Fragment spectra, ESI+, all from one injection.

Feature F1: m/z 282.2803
79.0547; 30.1 C6H7+,
83.0860; 100.0 C6H11+,
93.0700; 38.1 C7H9+,
95.0861; 40.7 C7H11+,
97.0650; 54.1 C6H9O+,
97.1011; 64.4 C7H13+,
100.0764; 39.9 C5H10NO+,
107.0856; 49.5 C8H11+,
109.1022; 24.9 C8H13+,
111.0810; 32.3 C7H11O+,
114.0917; 22.8 C6H12NO+,
121.1019; 43.4 C9H13+,
125.0966; 32.1 C8H13O+,
135.1178; 64.0 C10H15+,
149.1335; 44.4 C11H17+,
240.2715; 26.3,
247.2448; 34.6,
282.2800; 36.0 C18H36NO+ (precursor)
Interpretation: A weak lead: FA 18:1 amide, C18H35NO, [M+H]+. Confidence 0.52. RT 8.6 min.

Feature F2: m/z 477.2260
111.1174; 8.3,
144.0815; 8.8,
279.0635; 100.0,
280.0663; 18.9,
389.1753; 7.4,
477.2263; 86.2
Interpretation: Fragments with one fitting formula: 144.0815 C10H10N+, 111.1174 C8H15+. No confident formula. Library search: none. RT 8.5 min.

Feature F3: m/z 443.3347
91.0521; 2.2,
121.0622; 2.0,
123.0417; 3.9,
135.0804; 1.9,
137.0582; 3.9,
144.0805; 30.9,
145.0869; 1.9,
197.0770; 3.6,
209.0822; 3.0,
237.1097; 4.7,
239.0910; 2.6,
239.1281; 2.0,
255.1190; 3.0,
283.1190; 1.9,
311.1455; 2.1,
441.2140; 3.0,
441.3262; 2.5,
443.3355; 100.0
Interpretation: Fragments with one fitting formula: 145.0869 C7H13O3+, 144.0805 C10H10N+. No confident formula. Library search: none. RT 9.6 min.

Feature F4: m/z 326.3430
88.0767; 3.2 C4H10NO+,
116.1082; 2.3 C6H14NO+,
123.0406; 3.7,
123.0809; 2.6,
158.1536; 3.0 C9H20NO+,
179.0700; 3.6,
183.0610; 2.3,
186.2228; 2.2 C12H28N+,
200.1982; 2.1,
255.1219; 3.2,
256.2643; 41.0 C16H34NO+ (C5H10 lost),
257.2663; 5.2,
326.3421; 100.0 C21H44NO+ (precursor)
Interpretation: C21H44NO+; most likely C21H43NO as [M+H]+. No structure assigned. Confidence 0.96. RT 9.5 min.
Possible structures for C21H43NO [M+H]+ (probability): 16% amylamine-C16:0, CCCCCCCCCCCCCCCC(=O)NCCCCC; 10% N-(3-methylbutyl)hexadecanamide, CCCCCCCCCCCCCCCC(=O)NCCC(C)C; 6% CCCCCCCCCCCCCCCC(=O)NCC(C)CC (in silico); 68% other

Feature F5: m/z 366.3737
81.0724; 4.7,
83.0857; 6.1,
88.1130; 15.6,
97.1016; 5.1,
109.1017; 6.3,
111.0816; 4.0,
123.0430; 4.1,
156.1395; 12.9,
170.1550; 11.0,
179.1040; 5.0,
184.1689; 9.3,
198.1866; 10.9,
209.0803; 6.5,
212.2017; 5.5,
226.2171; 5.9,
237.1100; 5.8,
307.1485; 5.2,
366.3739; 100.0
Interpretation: C24H48NO+; most likely C24H47NO as [M+H]+. No structure assigned. RT 9.9 min.

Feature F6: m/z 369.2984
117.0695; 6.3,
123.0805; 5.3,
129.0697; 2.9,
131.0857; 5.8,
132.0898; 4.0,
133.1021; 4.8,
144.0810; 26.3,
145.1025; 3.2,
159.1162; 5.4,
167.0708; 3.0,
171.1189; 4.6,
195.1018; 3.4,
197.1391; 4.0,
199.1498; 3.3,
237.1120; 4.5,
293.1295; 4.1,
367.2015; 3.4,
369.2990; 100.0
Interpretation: Fragments with one fitting formula: 144.0810 C10H10N+, 133.1021 C10H13+, 131.0857 C10H11+, 129.0697 C10H9+, 117.0695 C9H9+. No confident formula. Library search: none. RT 8.6 min.

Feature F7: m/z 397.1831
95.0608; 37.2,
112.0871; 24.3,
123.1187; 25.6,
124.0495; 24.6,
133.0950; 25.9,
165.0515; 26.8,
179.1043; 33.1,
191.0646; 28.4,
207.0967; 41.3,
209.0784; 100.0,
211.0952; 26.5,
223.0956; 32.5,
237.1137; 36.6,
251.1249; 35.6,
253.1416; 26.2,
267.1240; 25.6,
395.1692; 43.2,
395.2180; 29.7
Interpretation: Neutral losses: C6H10O4 to 251.1249. Fragments with one fitting formula: 112.0871 C5H10N3+, 95.0608 C5H7N2+. No confident formula. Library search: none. RT 9.4 min.

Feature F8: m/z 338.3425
83.0860; 83.7 C6H11+,
86.0600; 30.1 C4H8NO+,
95.0856; 66.3 C7H11+,
97.0646; 32.4 C6H9O+,
97.1008; 81.2 C7H13+,
100.0761; 55.8 C5H10NO+,
107.0864; 57.2 C8H11+,
109.1006; 41.8 C8H13+,
111.0809; 45.5 C7H11O+,
114.0914; 47.8 C6H12NO+,
121.1021; 56.7 C9H13+,
125.0958; 41.5 C8H13O+,
135.1173; 100.0 C10H15+,
139.1136; 42.5,
149.1336; 53.0 C11H17+,
163.1479; 31.3 C12H19+,
321.3138; 32.3,
338.3421; 71.7 C22H44NO+ (precursor)
Interpretation: C22H44NO+; most likely C22H43NO as [M+H]+. No structure assigned. Likely class: Fatty Acyls. Confidence 0.96. RT 9.9 min.

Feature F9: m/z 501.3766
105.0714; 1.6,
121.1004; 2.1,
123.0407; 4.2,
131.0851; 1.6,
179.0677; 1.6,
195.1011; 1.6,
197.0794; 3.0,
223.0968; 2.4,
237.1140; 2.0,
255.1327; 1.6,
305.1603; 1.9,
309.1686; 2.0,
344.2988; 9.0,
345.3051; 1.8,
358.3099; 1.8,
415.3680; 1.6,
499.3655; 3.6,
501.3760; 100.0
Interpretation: Fragments with one fitting formula: 131.0851 C10H11+. No confident formula. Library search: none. RT 10.4 min.

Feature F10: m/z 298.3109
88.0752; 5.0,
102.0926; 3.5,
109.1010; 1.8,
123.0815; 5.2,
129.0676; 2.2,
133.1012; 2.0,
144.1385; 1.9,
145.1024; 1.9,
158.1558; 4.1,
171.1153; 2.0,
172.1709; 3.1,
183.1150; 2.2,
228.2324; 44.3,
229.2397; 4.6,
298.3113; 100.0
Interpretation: Tentative formulas, best first: C19H40NO+ (46% of fragment height). The first would be C19H39NO as [M+H]+. Assuming C19H40NO+: fragment formulas: 228.2324 C14H30NO+, 172.1709 C10H22NO+, 144.1385 C8H18NO+, 109.1010 C8H13+, 88.0752 C4H10NO+. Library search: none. RT 9.0 min.

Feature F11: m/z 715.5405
84.0810; 76.2 C5H10N+,
119.0857; 6.1 C9H11+,
129.1021; 23.1 C6H13N2O+,
130.0867; 39.9 C6H12NO2+,
131.0860; 13.4 C10H11+,
133.1008; 8.8 C10H13+,
145.1003; 6.2,
147.1136; 37.9 C6H15N2O2+,
159.1178; 7.6 C12H15+,
187.1480; 5.8 C14H19+,
201.1639; 18.8 C15H21+,
267.2087; 6.8,
285.2238; 17.1,
368.2953; 36.2 C25H38NO+,
369.2986; 8.8,
431.3270; 100.0 C26H43N2O3+,
432.3295; 24.5,
715.5405; 26.3 C46H71N2O4+ (precursor)
Interpretation: C46H71N2O4+; most likely C46H70N2O4 as [M+H]+. No structure assigned. Confidence 0.86. RT 9.6 min.
Possible structures for C46H70N2O4 [M+H]+ (probability): 45% CCC=CCC=CCC=CCC=CCC=CCCCC(=O)NCCCCC(NC(=O)CCCC=CCC=CCC=CCC=CCC=CCC)C(=O)O; 4% CCC=CCC=CCC=CCC=CCC=CCCCC(=O)NC(CCCCN)C(=O)OC(=O)CCCC=CCC=CCC=CCC=CCC=CCC (in silico); 51% other

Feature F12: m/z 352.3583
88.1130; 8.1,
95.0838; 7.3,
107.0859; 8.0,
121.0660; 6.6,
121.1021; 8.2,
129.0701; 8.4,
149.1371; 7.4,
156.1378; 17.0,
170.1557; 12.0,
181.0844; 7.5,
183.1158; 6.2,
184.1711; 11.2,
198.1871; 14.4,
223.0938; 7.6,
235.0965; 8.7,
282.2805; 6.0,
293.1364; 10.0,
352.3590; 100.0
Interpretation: Likely amylamine-C18:1, CCCCCCCCC=CCCCCCCCC(=O)NCCCCC or a close isomer (C23H45NO, [M+H]+). RT 9.6 min.

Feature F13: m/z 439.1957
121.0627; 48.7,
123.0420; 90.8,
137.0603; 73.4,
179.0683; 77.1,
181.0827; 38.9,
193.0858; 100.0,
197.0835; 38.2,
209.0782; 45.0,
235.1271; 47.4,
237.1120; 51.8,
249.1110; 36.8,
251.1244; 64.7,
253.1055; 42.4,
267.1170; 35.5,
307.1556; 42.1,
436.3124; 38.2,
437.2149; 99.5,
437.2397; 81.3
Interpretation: Fragments with one fitting formula: 137.0603 C8H9O2+. No confident formula. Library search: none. RT 10.5 min.

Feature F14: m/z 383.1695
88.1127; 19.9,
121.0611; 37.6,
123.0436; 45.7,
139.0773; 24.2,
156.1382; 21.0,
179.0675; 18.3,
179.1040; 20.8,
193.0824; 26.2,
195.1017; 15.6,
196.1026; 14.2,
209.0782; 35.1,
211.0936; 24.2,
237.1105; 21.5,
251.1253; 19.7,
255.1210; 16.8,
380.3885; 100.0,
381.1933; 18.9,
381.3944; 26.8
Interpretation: Ion formula probably C17H28NaO8+. A better scan would help confirm this. RT 10.1 min.

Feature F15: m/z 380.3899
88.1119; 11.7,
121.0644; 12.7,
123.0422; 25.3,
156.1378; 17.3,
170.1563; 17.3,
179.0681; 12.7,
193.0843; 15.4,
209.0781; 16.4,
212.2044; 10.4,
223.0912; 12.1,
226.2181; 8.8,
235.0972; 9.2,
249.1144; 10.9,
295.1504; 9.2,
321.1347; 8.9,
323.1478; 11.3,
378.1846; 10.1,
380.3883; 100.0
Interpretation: The ion is C25H50NO+. A better scan would help confirm this. RT 10.2 min.

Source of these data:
MS platform: maXis
Study design: Crude synthetic mixtures of N-acyl amides, made with fatty acids of different chain lengths and unsaturation, were analysed by LC-MS/MS. The spectra serve as reference standards for reverse metabolomics searches of public datasets. There is no biological comparison.
Sample: run type: standard; method: LC-MS/MS positive mode, maXis Q-ToF; material: synthetic N-acyl amide mixture from C20:5 fatty acid
Study: Synthetic mixtures of acyl amides
MassIVE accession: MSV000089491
